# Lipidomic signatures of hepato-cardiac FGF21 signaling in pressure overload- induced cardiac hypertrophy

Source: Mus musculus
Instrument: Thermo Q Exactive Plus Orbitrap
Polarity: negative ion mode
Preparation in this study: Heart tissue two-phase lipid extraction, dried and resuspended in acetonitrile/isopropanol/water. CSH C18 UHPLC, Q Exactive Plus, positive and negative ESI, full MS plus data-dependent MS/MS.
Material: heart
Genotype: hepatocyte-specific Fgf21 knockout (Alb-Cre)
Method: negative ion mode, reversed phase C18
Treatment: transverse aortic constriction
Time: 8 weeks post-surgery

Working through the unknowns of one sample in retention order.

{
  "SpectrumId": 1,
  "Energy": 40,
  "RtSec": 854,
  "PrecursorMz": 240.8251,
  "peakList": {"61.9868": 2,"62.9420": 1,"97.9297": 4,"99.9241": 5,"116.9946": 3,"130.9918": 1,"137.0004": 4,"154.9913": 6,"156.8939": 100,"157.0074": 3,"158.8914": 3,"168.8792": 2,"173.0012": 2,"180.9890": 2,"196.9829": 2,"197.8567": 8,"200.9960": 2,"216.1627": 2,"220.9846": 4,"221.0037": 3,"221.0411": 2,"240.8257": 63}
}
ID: Likely inorganic or metal-containing ion.

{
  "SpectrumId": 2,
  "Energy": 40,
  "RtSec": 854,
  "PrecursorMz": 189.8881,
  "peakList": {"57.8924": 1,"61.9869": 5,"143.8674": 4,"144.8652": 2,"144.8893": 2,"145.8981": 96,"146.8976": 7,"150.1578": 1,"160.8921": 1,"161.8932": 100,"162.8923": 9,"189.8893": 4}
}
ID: Likely inorganic or metal-containing ion.

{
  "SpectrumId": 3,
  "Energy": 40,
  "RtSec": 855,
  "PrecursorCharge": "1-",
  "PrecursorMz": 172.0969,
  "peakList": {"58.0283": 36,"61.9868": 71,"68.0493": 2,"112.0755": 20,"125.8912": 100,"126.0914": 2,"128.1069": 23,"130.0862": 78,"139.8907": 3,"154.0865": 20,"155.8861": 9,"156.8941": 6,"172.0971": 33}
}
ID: Precursor loses H2O to 154.0865, C2H2O to 130.0862, CO2 to 128.1069, C2H4O2 to 112.0755. Ion formula probably C8H14NO3-. Some main peaks are unassigned, so the spectrum may be mixed.

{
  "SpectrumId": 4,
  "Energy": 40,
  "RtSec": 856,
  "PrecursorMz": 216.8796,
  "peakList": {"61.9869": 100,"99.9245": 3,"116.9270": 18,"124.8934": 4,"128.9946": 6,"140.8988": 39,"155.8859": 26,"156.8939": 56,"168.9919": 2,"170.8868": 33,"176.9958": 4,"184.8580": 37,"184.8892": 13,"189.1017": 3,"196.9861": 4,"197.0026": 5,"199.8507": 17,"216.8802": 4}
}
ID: Likely inorganic or metal-containing ion.

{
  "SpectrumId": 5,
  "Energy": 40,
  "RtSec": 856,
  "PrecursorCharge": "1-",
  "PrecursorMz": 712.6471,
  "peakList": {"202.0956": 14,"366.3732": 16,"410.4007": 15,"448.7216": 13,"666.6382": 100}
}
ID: Main product ions: 666.6382 C42H84NO4-, 410.4007 C26H52NO2-, 366.3732 C24H48NO-. Ion C43H86NO6-, likely [M+CH3COO]- of C41H83NO4; structure open. Class: Sphingolipids.

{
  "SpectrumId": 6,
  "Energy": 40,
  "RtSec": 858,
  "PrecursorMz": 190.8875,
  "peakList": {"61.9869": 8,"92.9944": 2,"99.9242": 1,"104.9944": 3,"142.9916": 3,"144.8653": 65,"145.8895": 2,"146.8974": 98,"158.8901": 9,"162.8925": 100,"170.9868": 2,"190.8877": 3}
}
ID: Likely inorganic or metal-containing ion.

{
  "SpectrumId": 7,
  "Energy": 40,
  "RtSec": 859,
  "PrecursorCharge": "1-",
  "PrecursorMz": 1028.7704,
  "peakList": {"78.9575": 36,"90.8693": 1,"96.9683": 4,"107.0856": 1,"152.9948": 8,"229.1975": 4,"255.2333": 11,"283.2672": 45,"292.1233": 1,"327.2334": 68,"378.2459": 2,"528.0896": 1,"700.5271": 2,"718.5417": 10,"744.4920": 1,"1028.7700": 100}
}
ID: Ion C61H107NO9P-, likely [M-H]- of C61H108NO9P; structure open. Class: Glycerophospholipids.
Possible structures for C61H108NO9P [M-H]- (probability): CCC=CCC=CCC=CCC=CCC=CCC=CCCC(=O)OC(COC(=O)CCCCCCCCCCCCCCC)COP(=O)(O)OCCNC(=O)CCCCCCCCCCCCCCCCC, p=0.24; CCC=CCC=CCC=CCC=CCC=CCC=CCCC(=O)OC(COC(=O)CCCCCCCCCCCCCCCCC)COP(=O)(O)OCCNC(=O)CCCCCCCCCCCCCCC, p=0.14; CCC=CCC=CCC=CCC=CCC=CCC=CCCC(=O)OCC(COP(=O)(O)OCCNC(=O)CCCCCCCCCCCCCCCCC)OC(=O)CCCCCCCCCCCCCCC, p=0.07; CCC=CCC=CCC=CCC=CCC=CCC=CCCC(=O)OCC(COP(=O)(O)OCCNC(=O)CCCCCCC)OC(=O)CCCCCCCCCCCCCCCCCCCCCCCCC, p=0.06; CCC=CCC=CCC=CCC=CCC=CCC=CCCC(=O)OCC(COP(=O)(O)OCCNC(=O)CCCCCCCCC)OC(=O)CCCCCCCCCCCCCCCCCCCCCCC, p=0.04; not listed, p=0.45

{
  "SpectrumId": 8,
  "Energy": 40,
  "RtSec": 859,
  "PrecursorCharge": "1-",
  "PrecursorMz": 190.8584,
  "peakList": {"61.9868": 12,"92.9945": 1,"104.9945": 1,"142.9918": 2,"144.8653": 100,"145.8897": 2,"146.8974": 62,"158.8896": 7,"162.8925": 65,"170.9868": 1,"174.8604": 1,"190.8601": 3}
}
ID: Likely inorganic or metal-containing ion. The spectrum may be mixed.

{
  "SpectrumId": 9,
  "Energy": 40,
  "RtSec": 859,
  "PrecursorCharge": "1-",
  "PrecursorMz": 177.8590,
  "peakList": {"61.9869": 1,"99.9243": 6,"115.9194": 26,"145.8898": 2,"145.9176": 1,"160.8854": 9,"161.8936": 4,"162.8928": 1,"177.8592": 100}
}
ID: Likely inorganic or metal-containing ion.

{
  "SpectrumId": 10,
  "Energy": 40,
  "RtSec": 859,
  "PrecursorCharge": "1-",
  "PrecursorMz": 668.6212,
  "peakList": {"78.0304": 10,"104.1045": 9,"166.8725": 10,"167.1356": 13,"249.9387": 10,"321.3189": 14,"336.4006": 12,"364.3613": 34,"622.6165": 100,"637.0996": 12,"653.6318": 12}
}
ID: Ion formula probably C41H82NO5-. This scan alone may not settle the call.

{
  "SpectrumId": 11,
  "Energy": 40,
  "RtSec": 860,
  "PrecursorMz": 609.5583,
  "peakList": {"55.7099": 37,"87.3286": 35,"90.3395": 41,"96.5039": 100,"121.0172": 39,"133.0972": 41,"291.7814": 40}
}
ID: Ion formula probably C37H73N2O4-. This scan alone may not settle the call. Some main peaks are unassigned, so the spectrum may be mixed.

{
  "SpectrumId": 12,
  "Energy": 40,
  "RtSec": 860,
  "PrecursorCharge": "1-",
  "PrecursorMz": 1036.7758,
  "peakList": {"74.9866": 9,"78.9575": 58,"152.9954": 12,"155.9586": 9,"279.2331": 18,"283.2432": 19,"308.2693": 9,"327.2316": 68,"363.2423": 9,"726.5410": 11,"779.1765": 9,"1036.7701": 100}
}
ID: Assigned ions: 283.2432 C21H31-, 279.2331 C18H31O2-, 152.9954 C3H6O5P-. Ion formula probably C63H107NO8P-.

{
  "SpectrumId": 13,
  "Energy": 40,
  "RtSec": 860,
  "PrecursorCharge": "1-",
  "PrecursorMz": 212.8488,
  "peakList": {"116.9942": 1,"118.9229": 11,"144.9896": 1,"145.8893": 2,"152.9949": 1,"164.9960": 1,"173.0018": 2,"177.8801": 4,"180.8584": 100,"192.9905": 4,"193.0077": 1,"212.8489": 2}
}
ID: Likely inorganic or metal-containing ion.

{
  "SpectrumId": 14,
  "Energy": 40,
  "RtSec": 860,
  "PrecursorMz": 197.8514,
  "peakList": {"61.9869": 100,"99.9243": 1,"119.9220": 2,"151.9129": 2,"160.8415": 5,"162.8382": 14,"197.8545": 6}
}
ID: Likely inorganic or metal-containing ion.

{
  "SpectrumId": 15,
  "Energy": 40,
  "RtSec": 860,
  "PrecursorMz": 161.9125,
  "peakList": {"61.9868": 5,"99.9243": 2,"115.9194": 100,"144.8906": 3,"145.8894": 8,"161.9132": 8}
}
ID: Likely inorganic or metal-containing ion. The spectrum may be mixed.

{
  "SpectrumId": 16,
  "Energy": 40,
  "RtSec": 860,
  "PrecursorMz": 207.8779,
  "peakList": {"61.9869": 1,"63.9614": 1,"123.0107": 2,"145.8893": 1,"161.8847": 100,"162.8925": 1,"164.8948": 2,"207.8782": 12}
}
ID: Likely inorganic or metal-containing ion. This scan alone may not settle the call.
